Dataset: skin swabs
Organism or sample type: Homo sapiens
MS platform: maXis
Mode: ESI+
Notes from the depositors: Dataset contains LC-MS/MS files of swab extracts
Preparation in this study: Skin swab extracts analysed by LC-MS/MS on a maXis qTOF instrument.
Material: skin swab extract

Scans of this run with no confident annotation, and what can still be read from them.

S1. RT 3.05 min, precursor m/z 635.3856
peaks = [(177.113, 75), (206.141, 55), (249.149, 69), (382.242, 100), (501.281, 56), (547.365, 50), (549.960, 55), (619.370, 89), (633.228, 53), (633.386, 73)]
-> Best ion formula, uncertain: C28H59O15+. This scan alone may not settle the call.

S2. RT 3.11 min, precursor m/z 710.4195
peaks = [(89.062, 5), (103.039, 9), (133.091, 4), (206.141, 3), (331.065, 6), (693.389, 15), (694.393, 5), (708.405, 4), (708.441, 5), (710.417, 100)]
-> Precursor loses NH3 to 693.389. Small ions: 103.039 C4H7O3+, 89.062 C4H9O2+. Commonly read as 89.062 (polyethylene glycol unit), though other structures fit.

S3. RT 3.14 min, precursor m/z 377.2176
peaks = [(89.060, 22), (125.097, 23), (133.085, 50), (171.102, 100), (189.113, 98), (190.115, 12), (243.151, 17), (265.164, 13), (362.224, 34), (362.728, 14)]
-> Best ion formula, uncertain: C18H33O8+.
Fragment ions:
  89.060 C4H9O2+
  125.097 C8H13O+
  133.085 C6H13O3+
  171.102 C9H15O3+
  189.113 C9H17O4+ (loss of C9H16O4)
  265.164 C12H25O6+ (loss of C6H8O2)

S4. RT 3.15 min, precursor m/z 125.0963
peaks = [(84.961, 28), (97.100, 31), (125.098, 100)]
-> Best ion formula, uncertain: C8H13O+. Possibly formed in the source.
Fragment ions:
  97.100 C7H13+ (loss of CO)
  125.098 C8H13O+ precursor

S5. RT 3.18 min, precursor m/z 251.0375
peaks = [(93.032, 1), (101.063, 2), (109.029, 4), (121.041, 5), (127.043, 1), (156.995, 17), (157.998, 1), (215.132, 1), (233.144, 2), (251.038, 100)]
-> Best ion formula, uncertain: C12H11O4S+. This ion alone may not settle the call.
Fragment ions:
  93.032 C6H5O+ (loss of C6H6O3S)
  109.029 C6H5O2+ (loss of C6H6O2S)
  156.995 C6H5O3S+ (loss of C6H6O)
  251.038 C12H11O4S+ precursor

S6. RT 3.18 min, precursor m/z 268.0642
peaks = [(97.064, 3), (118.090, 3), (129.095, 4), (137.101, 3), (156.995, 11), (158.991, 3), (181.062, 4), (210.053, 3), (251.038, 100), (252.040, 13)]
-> Best ion formula, uncertain: C12H14NO4S+. This ion alone may not settle the call.
Fragment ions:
  156.995 C6H5O3S+ (loss of C6H9NO)
  251.038 C12H11O4S+ (loss of NH3)

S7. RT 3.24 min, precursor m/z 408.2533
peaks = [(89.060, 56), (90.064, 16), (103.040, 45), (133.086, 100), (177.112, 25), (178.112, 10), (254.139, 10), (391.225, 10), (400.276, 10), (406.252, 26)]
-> Precursor loses NH3 to 391.225. Small ions: 89.060 C4H9O2+. Commonly read as 89.060 (polyethylene glycol unit), though other structures fit.

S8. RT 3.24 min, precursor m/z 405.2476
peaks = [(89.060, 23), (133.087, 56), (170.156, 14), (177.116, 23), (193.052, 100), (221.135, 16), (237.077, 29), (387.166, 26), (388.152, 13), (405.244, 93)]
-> Small ions: 170.156 C10H20NO+, 89.060 C4H9O2+. Commonly read as 89.060 (polyethylene glycol unit), though other structures fit.

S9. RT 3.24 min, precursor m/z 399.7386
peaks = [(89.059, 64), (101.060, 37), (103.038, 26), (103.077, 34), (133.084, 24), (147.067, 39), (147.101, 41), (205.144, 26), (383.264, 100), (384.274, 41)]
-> Small ions: 103.077 C5H11O2+, 103.038 C4H7O3+, 89.059 C4H9O2+. Commonly read as 89.059 (polyethylene glycol unit), though other structures fit.

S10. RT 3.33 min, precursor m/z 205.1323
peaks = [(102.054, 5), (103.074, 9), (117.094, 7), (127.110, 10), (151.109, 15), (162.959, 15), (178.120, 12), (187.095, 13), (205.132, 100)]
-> Ion C10H18N2NaO+, likely [M+Na]+ of C10H18N2O; structure open. This ion alone may not settle the call.
Fragment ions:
  127.110 C8H15O+ (loss of C2H3N2Na)
  151.109 C8H16NaO+ (loss of C2H2N2)
  178.120 C9H17NNaO+ (loss of HCN)
  205.132 C10H18N2NaO+ precursor

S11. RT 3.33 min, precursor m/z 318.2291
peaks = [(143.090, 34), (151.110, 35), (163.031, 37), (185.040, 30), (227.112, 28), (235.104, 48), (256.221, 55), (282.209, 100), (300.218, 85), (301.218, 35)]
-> Precursor loses H2O to 300.218, 2 H2O to 282.209.

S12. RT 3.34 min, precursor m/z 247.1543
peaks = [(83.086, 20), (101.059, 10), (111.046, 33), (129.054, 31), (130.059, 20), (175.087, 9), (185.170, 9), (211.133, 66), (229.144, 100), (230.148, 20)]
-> Precursor loses H2O to 229.144, 2 H2O to 211.133. Tentative formulas, best first: C12H23O5+ (score 0.81, explains 52%). The first would be C12H22O5 as [M+H]+. Assuming C12H23O5+: fragment formulas: 229.144 C12H21O4+, 211.133 C12H19O3+, 129.054 C6H9O3+, 111.046 C6H7O2+, 101.059 C5H9O2+, 83.086 C6H11+.

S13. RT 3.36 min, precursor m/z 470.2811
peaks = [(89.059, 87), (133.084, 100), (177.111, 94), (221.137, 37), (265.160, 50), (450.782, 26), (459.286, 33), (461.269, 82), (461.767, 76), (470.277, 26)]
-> Small ions: 89.059 C4H9O2+. Commonly read as 89.059 (polyethylene glycol unit), though other structures fit.

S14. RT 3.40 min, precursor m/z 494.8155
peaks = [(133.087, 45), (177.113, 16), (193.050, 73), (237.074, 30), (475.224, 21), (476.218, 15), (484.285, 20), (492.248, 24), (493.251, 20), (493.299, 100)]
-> Not annotated.

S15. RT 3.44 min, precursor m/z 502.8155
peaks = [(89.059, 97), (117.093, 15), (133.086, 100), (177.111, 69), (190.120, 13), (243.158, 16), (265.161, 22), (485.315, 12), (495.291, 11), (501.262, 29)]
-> Small ions: 117.093 C6H13O2+, 89.059 C4H9O2+. Commonly read as 89.059 (polyethylene glycol unit), though other structures fit.

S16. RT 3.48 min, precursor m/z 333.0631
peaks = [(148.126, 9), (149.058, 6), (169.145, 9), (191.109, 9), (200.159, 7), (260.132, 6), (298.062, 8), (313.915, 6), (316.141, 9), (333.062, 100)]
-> Ion formula C12H14N4NaO4S+; adduct and structure open. This ion alone may not settle the call.

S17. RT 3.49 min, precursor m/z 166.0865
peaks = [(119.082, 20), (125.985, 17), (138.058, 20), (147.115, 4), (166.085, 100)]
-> Best ion formula, uncertain: C9H12NO2+.

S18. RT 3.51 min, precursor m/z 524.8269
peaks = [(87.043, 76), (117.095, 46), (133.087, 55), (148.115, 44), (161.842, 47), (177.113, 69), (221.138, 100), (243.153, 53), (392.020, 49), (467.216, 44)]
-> Small ions: 87.043 C4H7O2+.

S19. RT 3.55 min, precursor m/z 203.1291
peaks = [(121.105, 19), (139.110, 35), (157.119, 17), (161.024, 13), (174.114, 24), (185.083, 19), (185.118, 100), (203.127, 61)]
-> [M+H]+ of C10H18O4; best candidate, uncertain: Sebacic acid, O=C(O)CCCCCCCCC(=O)O.
Ranked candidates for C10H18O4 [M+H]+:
  Sebacic acid, O=C(O)CCCCCCCCC(=O)O: 0.52
  none of these: 0.48
Fragment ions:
  139.110 C9H15O+ (loss of CH2O2 + H2O)
  185.118 C10H17O3+ (loss of H2O)
  203.127 C10H19O4+ precursor

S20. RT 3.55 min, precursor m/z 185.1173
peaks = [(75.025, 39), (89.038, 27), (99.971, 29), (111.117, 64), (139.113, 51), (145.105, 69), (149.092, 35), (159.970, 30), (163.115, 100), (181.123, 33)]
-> Ion formula C10H17O3+; adduct and structure open. This ion alone may not settle the call. Some main peaks are unassigned, so the spectrum may be mixed.

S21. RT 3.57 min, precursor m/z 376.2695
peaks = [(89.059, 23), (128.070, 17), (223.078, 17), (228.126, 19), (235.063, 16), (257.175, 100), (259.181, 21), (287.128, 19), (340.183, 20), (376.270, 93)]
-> Small ions: 89.059 C4H9O2+. Commonly read as 89.059 (polyethylene glycol unit), though other structures fit. Tentative formulas, best first: C19H38NO6+ (score 0.12, explains 41%).

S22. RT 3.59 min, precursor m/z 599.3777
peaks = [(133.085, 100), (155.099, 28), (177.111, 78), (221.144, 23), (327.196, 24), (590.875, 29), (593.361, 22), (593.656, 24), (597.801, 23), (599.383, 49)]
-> Unknown.

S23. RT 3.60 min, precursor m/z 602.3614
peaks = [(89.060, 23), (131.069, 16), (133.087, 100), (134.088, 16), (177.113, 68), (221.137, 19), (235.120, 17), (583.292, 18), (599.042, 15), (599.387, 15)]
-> Small ions: 89.060 C4H9O2+. Commonly read as 89.060 (polyethylene glycol unit), though other structures fit.

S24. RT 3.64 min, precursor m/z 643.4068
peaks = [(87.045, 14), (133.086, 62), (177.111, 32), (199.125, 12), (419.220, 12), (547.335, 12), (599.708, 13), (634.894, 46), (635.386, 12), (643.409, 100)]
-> Small ions: 87.045 C4H7O2+.

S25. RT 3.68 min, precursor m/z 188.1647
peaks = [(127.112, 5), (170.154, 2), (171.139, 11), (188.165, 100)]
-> [M+H]+ of C10H21NO2; best candidate, uncertain: NAE 8:0, CCCCCCCC(=O)NCCO.
Ranked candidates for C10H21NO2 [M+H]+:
  NAE 8:0, CCCCCCCC(=O)NCCO: 0.55
  2-aminoethyl octanoate, CCCCCCCC(=O)OCCN (in silico): 0.03
  none of these: 0.42
Fragment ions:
  127.112 C8H15O+ (loss of C2H7NO)
  170.154 C10H20NO+ (loss of H2O)
  171.139 C10H19O2+ (loss of NH3)
  188.165 C10H22NO2+ precursor

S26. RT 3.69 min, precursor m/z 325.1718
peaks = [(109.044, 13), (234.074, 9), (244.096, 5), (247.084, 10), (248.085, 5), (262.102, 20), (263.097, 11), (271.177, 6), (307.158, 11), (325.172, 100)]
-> [M+H]+ of C20H21FN2O; best candidate, uncertain: Citalopram, CN(C)CCCC1(c2ccc(F)cc2)OCc2cc(C#N)ccc21.

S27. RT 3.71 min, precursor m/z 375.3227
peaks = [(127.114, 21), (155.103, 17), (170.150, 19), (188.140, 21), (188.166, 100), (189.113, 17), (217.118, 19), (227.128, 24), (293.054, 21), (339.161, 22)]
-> Best ion formula, uncertain: C20H43N2O4+. This ion alone may not settle the call. Some main peaks are unassigned, so the spectrum may be mixed.

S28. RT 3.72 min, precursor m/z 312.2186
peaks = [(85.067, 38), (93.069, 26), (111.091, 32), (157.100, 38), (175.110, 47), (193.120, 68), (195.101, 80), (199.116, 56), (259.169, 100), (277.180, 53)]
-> Precursor loses H2O + NH3 to 277.180. Small ions: 85.067 C5H9O+. Tentative formulas, best first: C17H30NO4+ (score 0.25, explains 60%).

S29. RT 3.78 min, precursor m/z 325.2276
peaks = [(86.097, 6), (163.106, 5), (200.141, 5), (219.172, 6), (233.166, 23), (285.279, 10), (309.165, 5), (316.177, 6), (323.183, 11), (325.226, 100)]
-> [M]+ of C21H29N2O; best candidate, uncertain: Denatonium, CC[N+](CC)(CC(=O)Nc1c(C)cccc1C)Cc1ccccc1.

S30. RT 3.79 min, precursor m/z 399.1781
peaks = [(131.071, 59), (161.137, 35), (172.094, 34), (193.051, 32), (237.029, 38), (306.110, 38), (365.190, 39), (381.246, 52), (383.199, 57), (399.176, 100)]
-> Precursor loses H2S to 365.190.

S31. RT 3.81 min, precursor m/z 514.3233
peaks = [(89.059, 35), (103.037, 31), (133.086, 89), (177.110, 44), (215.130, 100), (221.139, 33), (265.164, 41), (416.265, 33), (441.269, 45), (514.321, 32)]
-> Best ion formula, uncertain: C23H48NO11+. This scan alone may not settle the call.
Ranked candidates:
  C#CCOCCOCCOCCOCCOCCOCCOCCOCCOCCOCCO as [M+NH4]+: 0.15
  CC(C)(C)OC(=O)NCCOCCOCCOCCOCCOCCOCCOCCOCCO as [M+H]+: 0.03
  none of these: 0.82
Fragment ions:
  89.059 C4H9O2+
  103.037 C4H7O3+
  133.086 C6H13O3+
  221.139 C10H21O5+
  265.164 C12H25O6+
  416.265 C21H38NO7+ (loss of C2H10O4)
  441.269 C20H41O10+ (loss of C3H7NO)
  514.321 C23H48NO11+ precursor

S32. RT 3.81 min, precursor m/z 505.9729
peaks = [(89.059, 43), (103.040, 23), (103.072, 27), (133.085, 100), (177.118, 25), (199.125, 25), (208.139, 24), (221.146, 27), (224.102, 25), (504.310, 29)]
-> Small ions: 89.059 C4H9O2+. Commonly read as 89.059 (polyethylene glycol unit), though other structures fit.

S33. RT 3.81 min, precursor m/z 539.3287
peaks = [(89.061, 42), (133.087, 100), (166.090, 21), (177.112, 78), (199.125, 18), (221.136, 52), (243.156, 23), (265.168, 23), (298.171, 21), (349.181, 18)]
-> Small ions: 89.061 C4H9O2+. Commonly read as 89.061 (polyethylene glycol unit), though other structures fit.

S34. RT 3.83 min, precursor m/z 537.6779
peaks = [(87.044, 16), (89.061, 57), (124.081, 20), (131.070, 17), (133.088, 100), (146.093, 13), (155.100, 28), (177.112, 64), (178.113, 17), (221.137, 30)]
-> Small ions: 89.061 C4H9O2+, 87.044 C4H7O2+. Commonly read as 89.061 (polyethylene glycol unit), though other structures fit.
